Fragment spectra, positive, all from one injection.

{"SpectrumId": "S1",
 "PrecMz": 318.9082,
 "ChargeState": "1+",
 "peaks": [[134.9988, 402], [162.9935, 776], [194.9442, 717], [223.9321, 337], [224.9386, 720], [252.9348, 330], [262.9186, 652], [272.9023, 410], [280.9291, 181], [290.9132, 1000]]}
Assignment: Reads as inorganic or metal-containing ion. RT 76 s. Collision energy 60.

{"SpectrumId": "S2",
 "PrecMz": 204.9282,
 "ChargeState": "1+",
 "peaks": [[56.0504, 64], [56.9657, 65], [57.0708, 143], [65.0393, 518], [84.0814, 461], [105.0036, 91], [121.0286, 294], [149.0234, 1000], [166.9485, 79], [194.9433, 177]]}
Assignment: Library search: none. No formula scored well. The spectrum may be mixed. RT 76 s. Collision energy 60.

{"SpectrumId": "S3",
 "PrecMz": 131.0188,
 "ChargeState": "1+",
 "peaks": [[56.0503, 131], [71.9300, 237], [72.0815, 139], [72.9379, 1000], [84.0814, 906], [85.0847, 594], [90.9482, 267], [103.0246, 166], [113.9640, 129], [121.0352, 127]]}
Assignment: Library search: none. No formula scored well. The spectrum may be mixed. RT 76 s. Collision energy 60.

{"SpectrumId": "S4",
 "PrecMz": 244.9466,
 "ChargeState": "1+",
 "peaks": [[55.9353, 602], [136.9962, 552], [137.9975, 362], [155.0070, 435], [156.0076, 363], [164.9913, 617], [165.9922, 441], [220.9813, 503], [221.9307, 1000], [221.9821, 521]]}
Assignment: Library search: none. No formula scored well. Precursor loses SO3 to 164.9913. RT 76 s. Collision energy 60.

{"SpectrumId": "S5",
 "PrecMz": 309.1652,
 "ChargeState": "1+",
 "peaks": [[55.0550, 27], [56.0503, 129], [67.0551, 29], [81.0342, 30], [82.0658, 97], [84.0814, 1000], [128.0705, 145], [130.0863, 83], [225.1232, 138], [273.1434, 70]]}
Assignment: Assigned ions: 128.0705 C6H10NO2+, 84.0814 C5H10N+. [M+H]+ of C12H24N2O7; best candidate, uncertain: fructosyl-lysine, NC(CCCCNCC(=O)C(O)C(O)C(O)CO)C(=O)O. Class: Carboxylic acids and derivatives. RT 78 s. Collision energy 60.
Chance of each structure for C12H24N2O7 [M+H]+: fructosyl-lysine, NC(CCCCNCC(=O)C(O)C(O)C(O)CO)C(=O)O, p=70%; not listed, p=30%

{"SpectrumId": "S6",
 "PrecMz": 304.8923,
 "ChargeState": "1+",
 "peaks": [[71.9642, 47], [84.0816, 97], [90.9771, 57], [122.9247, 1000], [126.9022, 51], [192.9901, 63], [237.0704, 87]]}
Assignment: Reads as inorganic or metal-containing ion. RT 80 s. Collision energy 60.

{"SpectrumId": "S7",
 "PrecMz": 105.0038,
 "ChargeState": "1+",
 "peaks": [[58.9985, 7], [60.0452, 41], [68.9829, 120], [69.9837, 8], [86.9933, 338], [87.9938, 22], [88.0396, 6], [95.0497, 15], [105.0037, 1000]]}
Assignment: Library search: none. No formula scored well. Precursor loses H2O to 86.9933, 2 H2O to 68.9829. RT 82 s. Collision energy 60.

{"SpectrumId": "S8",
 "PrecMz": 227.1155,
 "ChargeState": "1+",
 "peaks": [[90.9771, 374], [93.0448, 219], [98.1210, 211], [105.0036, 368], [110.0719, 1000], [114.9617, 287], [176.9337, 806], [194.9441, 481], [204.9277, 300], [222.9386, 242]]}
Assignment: The ion is C9H20KN2O2+. This ion alone may not settle the call. Much of the strong signal is not assigned to this ion. RT 82 s. Collision energy 60.

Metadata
Organism: Rattus norvegicus
MS platform: Thermo Q Exactive Orbitrap
Dose: 100 mg/kg body weight
Material: feces
Health: CCl4-induced liver fibrosis
Time: 2 weeks
Sample metadata: concentration: 100 mg/kg (body weight)
Project: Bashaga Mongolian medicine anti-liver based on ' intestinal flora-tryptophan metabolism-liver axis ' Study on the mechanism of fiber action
